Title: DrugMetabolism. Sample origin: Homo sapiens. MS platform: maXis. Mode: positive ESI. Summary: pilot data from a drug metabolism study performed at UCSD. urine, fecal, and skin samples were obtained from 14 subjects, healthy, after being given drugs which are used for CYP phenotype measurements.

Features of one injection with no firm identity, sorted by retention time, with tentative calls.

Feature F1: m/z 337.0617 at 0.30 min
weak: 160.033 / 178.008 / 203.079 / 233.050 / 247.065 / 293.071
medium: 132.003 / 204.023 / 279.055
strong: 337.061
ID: Best ion formula, uncertain: C10H9N8O6+. This scan alone may not settle the call. Confidence 0.82.
Chance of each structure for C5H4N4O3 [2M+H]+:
  Uric acid, O=c1[nH]c(=O)c2[nH]c(O)nc2[nH]1 (30%)
  not listed (70%)

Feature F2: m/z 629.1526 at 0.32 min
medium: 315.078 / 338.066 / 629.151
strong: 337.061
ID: Formula candidates: C27H33O15S+ (100% of fragment height). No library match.

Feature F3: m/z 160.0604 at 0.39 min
weak: 86.037 / 101.048 / 102.056 / 133.068 / 150.953
medium: 86.061 / 88.038 / 114.057
strong: 132.065 [C5H10NO3+ loss of CO] / 160.060 [C6H10NO4+ precursor]
ID: C6H10NO4+; most likely C6H9NO4 as [M+H]+. No structure assigned. This scan alone may not settle the call. Confidence 0.82.
Chance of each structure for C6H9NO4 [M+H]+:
  methyl 3-formyloxy-2-methyliminopropanoate, CN=C(COC=O)C(=O)OC (7%)
  6-methyl-5-oxomorpholine-3-carboxylic acid, CC1OCC(C(=O)O)NC1=O (7%)
  3-formyl-1,3-oxazinane-2-carboxylic acid, O=CN1CCCOC1C(=O)O (4%)
  not listed (82%)

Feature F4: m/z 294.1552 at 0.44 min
weak: 247.092
medium: 132.066 [C5H10NO3+] / 161.063
strong: 160.060 [C6H10NO4+]
ID: C12H24NO7+; most likely C12H23NO7 as [M+H]+. No structure assigned. Confidence 0.77.

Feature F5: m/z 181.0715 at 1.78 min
weak: 163.010
medium: 124.049 [C5H6N3O+ loss of C2H3NO] / 149.901 / 159.974
strong: 181.071 [C7H9N4O2+ precursor]
ID: Best ion formula, uncertain: C7H9N4O2+. Confidence 0.52.
Chance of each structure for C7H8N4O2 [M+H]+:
  Theophylline, Cn1c(=O)c2[nH]cnc2n(C)c1=O (48%)
  not listed (52%)

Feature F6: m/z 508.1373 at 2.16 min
medium: 97.860 / 136.073 / 150.089 / 152.097 / 165.011 [C7H5N2OS+] / 180.046 / 199.058 / 508.140 [C22H26N3O9S+ precursor]
strong: 151.098 [C9H13NO+•] / 198.057 [C9H12NO2S+]
ID: Best ion formula, uncertain: C22H26N3O9S+. Confidence 0.54.
Chance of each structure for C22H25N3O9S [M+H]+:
  COc1c(C)cnc(CS(=O)c2nc3ccc(OC4OC(C(=O)O)C(O)C(O)C4O)cc3[nH]2)c1C (in silico) (14%)
  not listed (86%)

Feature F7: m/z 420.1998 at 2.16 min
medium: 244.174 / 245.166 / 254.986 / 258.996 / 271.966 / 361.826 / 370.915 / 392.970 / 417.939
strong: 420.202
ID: Best ion formula, uncertain: C22H30NO7+. This scan alone may not settle the call.

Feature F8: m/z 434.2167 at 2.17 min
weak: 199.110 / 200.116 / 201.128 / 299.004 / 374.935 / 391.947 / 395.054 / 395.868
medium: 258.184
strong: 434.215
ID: Tentatively dextrorphan O-glucuronide, CN1CCC23CCCCC2C1Cc1ccc(OC2OC(C(=O)O)C(O)C(O)C2O)cc13 or a related isomer (C23H31NO7, [M+H]+).

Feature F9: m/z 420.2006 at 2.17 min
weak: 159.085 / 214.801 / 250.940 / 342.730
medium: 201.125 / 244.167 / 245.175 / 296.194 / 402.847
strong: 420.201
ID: Best ion formula, uncertain: C22H30NO7+.

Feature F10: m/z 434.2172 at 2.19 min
weak: 199.110 / 201.126 [C14H17O+] / 202.129 / 257.836 / 259.185
medium: 258.185 [C17H24NO+]
strong: 434.218 [C23H32NO7+ precursor]
ID: Best ion formula, uncertain: C23H32NO7+. This scan alone may not settle the call. Confidence 0.74.
Chance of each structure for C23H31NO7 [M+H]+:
  dextrorphan O-glucuronide, CN1CCC23CCCCC2C1Cc1ccc(OC2OC(C(=O)O)C(O)C(O)C2O)cc13 (24%)
  CN1CCC23CCC1CC2CCc1ccc(OC2OC(C(=O)O)C(O)C(O)C2O)cc13 (3%)
  not listed (73%)

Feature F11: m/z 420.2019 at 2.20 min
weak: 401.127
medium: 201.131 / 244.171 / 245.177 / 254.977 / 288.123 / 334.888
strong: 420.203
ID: Best ion formula, uncertain: C22H30NO7+.

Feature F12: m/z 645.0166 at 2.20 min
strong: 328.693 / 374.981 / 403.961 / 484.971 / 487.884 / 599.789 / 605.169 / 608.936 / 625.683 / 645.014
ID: Reads as inorganic or metal-containing ion. Confidence 0.65.

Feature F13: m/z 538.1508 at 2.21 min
medium: 151.098 [C9H13NO+•] / 165.061 / 180.046 / 189.079 / 195.023 / 199.063 / 344.109 / 361.046
strong: 168.102 [C9H14NO2+] / 198.059 [C9H12NO2S+]
ID: Best ion formula, uncertain: C23H28N3O10S+. Confidence 0.58.

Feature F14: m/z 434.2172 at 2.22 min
weak: 157.063 [C11H9O+] / 199.111 [C14H15O+] / 200.111 / 201.128 [C14H17O+] / 241.869 / 335.019
medium: 258.185 [C17H24NO+] / 259.187
strong: 434.217 [C23H32NO7+ precursor]
ID: Tentatively dextrorphan O-glucuronide, CN1CCC23CCCCC2C1Cc1ccc(OC2OC(C(=O)O)C(O)C(O)C2O)cc13 or a related isomer (C23H31NO7, [M+H]+). Likely class: Morphinans. Confidence 0.68.
Chance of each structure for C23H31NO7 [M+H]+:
  dextrorphan O-glucuronide, CN1CCC23CCCCC2C1Cc1ccc(OC2OC(C(=O)O)C(O)C(O)C2O)cc13 (68%)
  C[N+]1(C2OC(C(=O)[O-])C(O)C(O)C2O)CCC23CCCCC2C1Cc1ccc(O)cc13 (in silico) (3%)
  not listed (29%)

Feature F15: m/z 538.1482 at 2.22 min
medium: 136.074 [C8H10NO+] / 166.067 / 180.046 / 199.059 / 520.142 / 538.147 [C23H28N3O10S+ precursor]
strong: 151.100 / 165.064 / 168.099 / 198.058 [C9H12NO2S+]
ID: Best ion formula, uncertain: C23H28N3O10S+. Confidence 0.58.

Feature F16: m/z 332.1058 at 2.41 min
medium: 135.052 / 136.076 [C8H10NO+ (piece *c1ncc(C)c(OC)c1C)] / 137.078 / 150.086 [C4H12N3O3+] / 152.105 / 168.101 [C9H14NO2+] / 180.044 / 199.060
strong: 151.099 [C9H13NO+•] / 198.058 [C9H12NO2S+ (piece *S(=O)Cc1ncc(C)c(OC)c1C)]
ID: [M+H]+ of C16H17N3O3S, probably COc1c(C)cnc(CS(=O)c2nc3ccc(O)cc3[nH]2)c1C. Confidence 0.73.
Chance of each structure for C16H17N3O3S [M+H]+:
  COc1c(C)cnc(CS(=O)c2nc3ccc(O)cc3[nH]2)c1C (73%)
  COc1c(C)cnc(CS(=O)c2nc3c([nH]2)C=CCC3=O)c1C (3%)
  not listed (24%)

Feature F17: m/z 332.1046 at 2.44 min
medium: 77.000 / 116.152 / 151.098 / 168.102 [C9H14NO2+] / 180.042 / 181.052 / 199.056 / 305.139 / 330.095
strong: 198.059 [C9H12NO2S+]
ID: C16H18N3O3S+; most likely C16H17N3O3S as [M+H]+. No structure assigned. Confidence 0.71.
Chance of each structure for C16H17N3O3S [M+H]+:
  COc1c(C)cnc(CS(=O)c2nc3ccc(O)cc3[nH]2)c1C (44%)
  COc1c(C)cnc(CS(=O)c2nc3ccccc3n2O)c1C (4%)
  not listed (52%)

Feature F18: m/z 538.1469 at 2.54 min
medium: 80.950 / 151.098 [C9H13NO+•] / 166.085 / 214.049 / 360.129 [C15H22NO9+] / 391.077 [C17H15N2O9+] / 476.980 / 538.147 [C23H28N3O10S+ precursor]
strong: 343.127 / 390.082 [C18H16NO9+]
ID: Tentatively COc1ccc2nc(S(=O)Cc3ncc(COC4OC(C(=O)O)C(O)C(O)C4O)c(OC)c3C)[nH]c2c1 or a related isomer (C23H27N3O10S, [M+H]+). Confidence 0.61.
Chance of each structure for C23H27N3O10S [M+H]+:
  COc1ccc2nc(S(=O)Cc3ncc(COC4OC(C(=O)O)C(O)C(O)C4O)c(OC)c3C)[nH]c2c1 (61%)
  COc1ccc2nc(S(=O)Cc3ncc(C(=O)OC4OC(CO)C(O)C(O)C4O)c(OC)c3C)[nH]c2c1 (in silico) (3%)
  not listed (36%)

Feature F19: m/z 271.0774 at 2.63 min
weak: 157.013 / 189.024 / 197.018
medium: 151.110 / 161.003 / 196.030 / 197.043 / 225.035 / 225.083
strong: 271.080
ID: Best ion formula, uncertain: C10H16NaO7+. This scan alone may not settle the call.

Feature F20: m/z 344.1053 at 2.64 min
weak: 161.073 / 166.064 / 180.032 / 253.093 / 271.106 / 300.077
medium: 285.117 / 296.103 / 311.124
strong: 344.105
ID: Best ion formula, uncertain: C17H18N3O3S+. This scan alone may not settle the call.

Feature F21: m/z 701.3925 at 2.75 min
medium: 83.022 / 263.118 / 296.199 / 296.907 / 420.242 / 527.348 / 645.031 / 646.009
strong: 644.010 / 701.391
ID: Best ion formula, uncertain: C30H62NaO16+. Another ion of the same compound would help confirm this. Much of the strong signal is not assigned to this ion.

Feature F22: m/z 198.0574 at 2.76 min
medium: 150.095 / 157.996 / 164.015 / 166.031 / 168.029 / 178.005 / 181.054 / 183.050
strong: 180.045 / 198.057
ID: Best ion formula, uncertain: C9H12NO2S+. This scan alone may not settle the call.

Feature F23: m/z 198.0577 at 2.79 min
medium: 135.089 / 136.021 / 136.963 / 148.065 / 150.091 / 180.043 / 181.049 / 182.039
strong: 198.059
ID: Best ion formula, uncertain: C9H12NO2S+. This scan alone may not settle the call.

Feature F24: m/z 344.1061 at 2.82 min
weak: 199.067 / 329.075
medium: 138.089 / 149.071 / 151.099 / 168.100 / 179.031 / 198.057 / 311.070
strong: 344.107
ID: Best ion formula, uncertain: C17H18N3O3S+.

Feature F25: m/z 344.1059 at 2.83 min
weak: 149.071 [C8H9N2O+] / 199.064 / 285.124 / 311.123 / 329.083 [C16H15N3O3S+•]
medium: 151.098 [C9H13NO+•] / 168.102 [C9H14NO2+] / 198.058 [C9H12NO2S+] / 296.100
strong: 344.105 [C17H18N3O3S+ precursor]
ID: C17H18N3O3S+; most likely C17H17N3O3S as [M+H]+. No structure assigned. Confidence 0.78.

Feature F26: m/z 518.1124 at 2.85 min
medium: 205.033 [C7H9O7+] / 325.066 / 326.066 / 339.159 [C19H21N3O3+•] / 343.085 / 344.080 / 515.177
strong: 324.069 [C18H12ClFN3+] / 342.078 / 518.112 [C24H22ClFN3O7+ precursor]
ID: Tentatively 1-hydroxymidazolam beta-glucuronide, O=C(O)C1OC(OCc2ncc3n2-c2ccc(Cl)cc2C(c2ccccc2F)=NC3)C(O)C(O)C1O or a related isomer (C24H21ClFN3O7, [M+H]+). Likely class: Benzodiazepines. Confidence 0.61.
Chance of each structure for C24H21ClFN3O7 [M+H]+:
  1-hydroxymidazolam beta-glucuronide, O=C(O)C1OC(OCc2ncc3n2-c2ccc(Cl)cc2C(c2ccccc2F)=NC3)C(O)C(O)C1O (61%)
  4-hydroxymidazolam beta-glucuronide, Cc1ncc2n1-c1ccc(Cl)cc1C(c1ccccc1F)=NC2OC1OC(C(=O)O)C(O)C(O)C1O (5%)
  not listed (34%)

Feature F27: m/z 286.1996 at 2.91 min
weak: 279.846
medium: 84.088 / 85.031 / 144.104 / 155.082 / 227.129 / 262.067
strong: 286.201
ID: The ion is C15H28NO4+. This scan alone may not settle the call.

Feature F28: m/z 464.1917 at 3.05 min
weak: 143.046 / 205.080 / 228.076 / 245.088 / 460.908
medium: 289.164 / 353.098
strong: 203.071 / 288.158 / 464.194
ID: No formula scored well. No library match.

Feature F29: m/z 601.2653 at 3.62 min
weak: 286.117 [C15H16N3O3+] / 299.256 / 387.324 / 456.917
medium: 285.123 [C16H17N2O3+] / 300.143 / 301.146 [C21H19NO+•] / 303.135 [C16H19N2O4+] / 601.259 [C33H37N4O7+ precursor]
strong: 299.137 [C17H19N2O3+]
ID: C33H37N4O7+; most likely C33H36N4O7 as [M+H]+. No structure assigned. Confidence 0.89.

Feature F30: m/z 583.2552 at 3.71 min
weak: 80.949 / 270.133 [C13H20NO5+] / 330.159 [C21H20N3O+] / 369.237 / 484.514 / 507.962
medium: 297.123 [C17H17N2O3+] / 298.129 / 299.140 [C20H17N3+•]
strong: 583.254 [C33H35N4O6+ precursor]
ID: Best ion formula, uncertain: C33H35N4O6+. Confidence 0.84.
